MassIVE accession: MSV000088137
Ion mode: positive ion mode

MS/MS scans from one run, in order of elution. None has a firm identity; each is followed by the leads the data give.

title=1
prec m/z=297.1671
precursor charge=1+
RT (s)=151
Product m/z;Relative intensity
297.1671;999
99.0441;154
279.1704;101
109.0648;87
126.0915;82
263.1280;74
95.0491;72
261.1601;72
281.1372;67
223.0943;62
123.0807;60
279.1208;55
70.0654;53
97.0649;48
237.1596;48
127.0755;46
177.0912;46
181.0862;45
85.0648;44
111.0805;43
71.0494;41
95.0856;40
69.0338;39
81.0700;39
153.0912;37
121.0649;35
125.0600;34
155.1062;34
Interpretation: Fragments with one fitting formula: 155.1062 C9H15O2+, 127.0755 C7H11O2+, 126.0915 C7H12NO+, 111.0805 C7H11O+, 99.0441 C5H7O2+, 97.0649 C6H9O+, 95.0856 C7H11+, 95.0491 C6H7O+, 85.0648 C5H9O+, 81.0700 C6H9+, 71.0494 C4H7O+, 70.0654 C4H8N+, 69.0338 C4H5O+.

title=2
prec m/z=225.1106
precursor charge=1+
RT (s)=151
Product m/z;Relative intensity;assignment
225.1097;999;C10H18NaO4+ precursor
123.0806;364;C8H11O+
99.0440;354;C5H7O2+
149.0962;229;C10H13O+ (loss of H5NaO3)
207.1381;175;
121.1013;166;C9H13+
119.0857;163;C9H11+
107.0855;138;C8H11+
133.1013;130;C10H13+ (loss of H5NaO4)
151.1119;126;C10H15O+ (loss of H3NaO3)
109.0648;125;C7H9O+
161.0960;123;
71.0494;121;C4H7O+
209.1539;119;
161.1324;110;
93.0699;110;C7H9+
139.0756;107;C8H11O2+ (loss of C2H7NaO2)
207.1020;103;
125.0962;100;C8H13O+
143.1069;93;C8H15O2+ (loss of C2H3NaO2)
147.0806;89;C10H11O+ (loss of H7NaO3)
81.0700;84;C6H9+
85.0649;81;C5H9O+
127.0755;80;C7H11O2+ (loss of C3H7NaO2)
97.0648;78;C6H9O+
167.0704;76;
109.1013;75;C8H13+
95.0492;73;C6H7O+
Interpretation: Tentative composition C10H18NaO4+. This spectrum alone may not be enough to confirm it.

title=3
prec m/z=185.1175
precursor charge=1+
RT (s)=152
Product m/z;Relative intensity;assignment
121.1013;999;C9H13+ (loss of CH2O2 + H2O)
84.9598;514;
139.1119;467;C9H15O+ (loss of CH2O2)
81.0700;450;C6H9+
123.0805;417;C8H11O+ (loss of C2H6O2)
71.0494;339;C4H7O+
123.1170;307;C9H15+ (loss of CH2O3)
167.1068;300;C10H15O2+ (loss of H2O)
109.0649;286;C7H9O+ (loss of C3H8O2)
95.0855;235;C7H11+ (loss of C3H6O3)
107.0856;220;C8H11+ (loss of C2H6O3)
125.0598;216;C7H9O2+ (loss of C3H8O)
185.1174;189;C10H17O3+ precursor
114.9563;161;
117.9797;158;
125.0963;152;C8H13O+ (loss of C2H4O2)
97.0649;123;C6H9O+ (loss of C4H8O2)
149.0961;120;C10H13O+ (loss of 2 H2O)
140.1074;112;
169.0860;104;C9H13O3+ (loss of CH4)
163.9404;101;
122.1047;100;
151.0754;100;C9H11O2+ (loss of CH6O)
79.0544;98;C6H7+
93.0699;96;C7H9+ (loss of C3H8O3)
162.0073;96;
141.0913;91;C8H13O2+ (loss of C2H4O)
143.9969;86;
Interpretation: Likely formula C10H16O3 ([M+H]+, ion C10H17O3+).

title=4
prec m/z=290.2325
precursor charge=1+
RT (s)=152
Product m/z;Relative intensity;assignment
209.1538;999;C13H21O2+ (loss of C2H11NO2)
255.1227;940;
237.1120;919;
127.0755;770;C7H11O2+
99.0441;613;C5H7O2+
169.0860;605;
195.1018;565;
111.0806;480;C7H11O+
125.0598;401;C7H9O2+
153.0911;395;C9H13O2+
101.0597;353;C5H9O2+
209.1176;318;
191.1432;280;C13H19O+ (loss of C2H13NO3)
191.1069;280;
109.0649;272;C7H9O+
141.0913;271;C8H13O2+
227.1643;268;C13H23O3+ (loss of C2H9NO)
273.1342;240;
133.1014;239;C10H13+
123.0806;231;C8H11O+
95.0855;219;C7H11+
125.0963;215;C8H13O+
97.0649;210;C6H9O+
149.0962;202;C10H13O+
109.1013;201;C8H13+
107.0856;201;C8H11+
173.1327;194;C13H17+
167.1067;190;
Interpretation: Tentative composition C15H32NO4+.

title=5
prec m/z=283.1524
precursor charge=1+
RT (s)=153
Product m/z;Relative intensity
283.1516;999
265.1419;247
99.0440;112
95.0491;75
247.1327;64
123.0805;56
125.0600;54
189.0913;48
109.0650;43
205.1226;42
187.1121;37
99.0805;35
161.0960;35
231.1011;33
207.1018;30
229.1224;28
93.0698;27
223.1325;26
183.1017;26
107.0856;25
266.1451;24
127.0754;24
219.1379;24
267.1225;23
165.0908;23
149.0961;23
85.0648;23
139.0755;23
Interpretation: Candidate ion formulas, none certain: C13H24NaO5+ (83% of fragment height). Neutral losses: H2O to 265.1419, 2 H2O to 247.1327, C2H4O2 to 223.1325. Fragments with one fitting formula: 149.0961 C10H13O+, 139.0755 C8H11O2+, 127.0754 C7H11O2+, 125.0600 C7H9O2+, 123.0805 C8H11O+, 109.0650 C7H9O+, 107.0856 C8H11+, 99.0805 C6H11O+, 99.0440 C5H7O2+, 95.0491 C6H7O+, 93.0698 C7H9+, 85.0648 C5H9O+.

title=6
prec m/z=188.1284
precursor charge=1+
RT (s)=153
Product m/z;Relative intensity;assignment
170.1175;999;C9H16NO2+ (loss of H2O)
138.0916;707;C8H12NO+ (loss of CH6O2)
125.0963;460;C8H13O+ (loss of CH5NO2)
110.0965;294;C7H12N+ (loss of C2H6O3)
153.0910;262;C9H13O2+ (loss of H2O + NH3)
156.1019;262;C8H14NO2+ (loss of CH4O)
107.0856;260;C8H11+ (loss of CH7NO3)
111.0805;235;C7H11O+ (loss of C2H7NO2)
97.1012;232;C7H13+ (loss of C2H5NO3)
135.0806;221;C9H11O+ (loss of 2 H2O + NH3)
83.0856;205;C6H11+
142.1228;151;C8H16NO+ (loss of CH2O2)
93.0698;142;C7H9+ (loss of C2H9NO3)
171.1212;117;
140.1071;116;C8H14NO+ (loss of CH4O2)
110.0601;115;C6H8NO+ (loss of C3H10O2)
81.0699;102;C6H9+
152.1070;100;C9H14NO+ (loss of 2 H2O)
124.1122;98;C8H14N+ (loss of CH2O2 + H2O)
55.0547;91;C4H7+
171.1015;89;C9H15O3+ (loss of NH3)
79.0543;87;C6H7+
69.0702;85;C5H9+
71.0494;84;C4H7O+
67.0546;76;C5H7+
109.1012;67;C8H13+ (loss of CH5NO3)
95.0855;66;C7H11+ (loss of C2H7NO3)
97.0649;63;C6H9O+ (loss of C3H9NO2)
Interpretation: Composition C9H18NO3+; not identified further. A better scan would help confirm this.

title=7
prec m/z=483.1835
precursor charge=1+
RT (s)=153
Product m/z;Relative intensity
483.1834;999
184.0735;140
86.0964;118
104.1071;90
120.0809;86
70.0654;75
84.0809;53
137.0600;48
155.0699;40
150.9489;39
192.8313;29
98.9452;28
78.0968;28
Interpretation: Fragments with one fitting formula: 155.0699 C8H11O3+, 137.0600 C8H9O2+, 120.0809 C8H10N+, 104.1071 C5H14NO+, 86.0964 C5H12N+, 84.0809 C5H10N+, 70.0654 C4H8N+.

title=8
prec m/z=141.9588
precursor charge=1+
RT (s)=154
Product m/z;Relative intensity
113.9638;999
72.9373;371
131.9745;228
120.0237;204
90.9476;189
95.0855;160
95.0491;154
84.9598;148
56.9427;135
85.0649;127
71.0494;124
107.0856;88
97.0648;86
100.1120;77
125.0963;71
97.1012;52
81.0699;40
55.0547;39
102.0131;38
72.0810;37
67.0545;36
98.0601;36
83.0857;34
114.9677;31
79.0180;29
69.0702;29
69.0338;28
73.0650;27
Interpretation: Probably not a sample metabolite as such: iron adduct ion, FeC3H4NO2+.
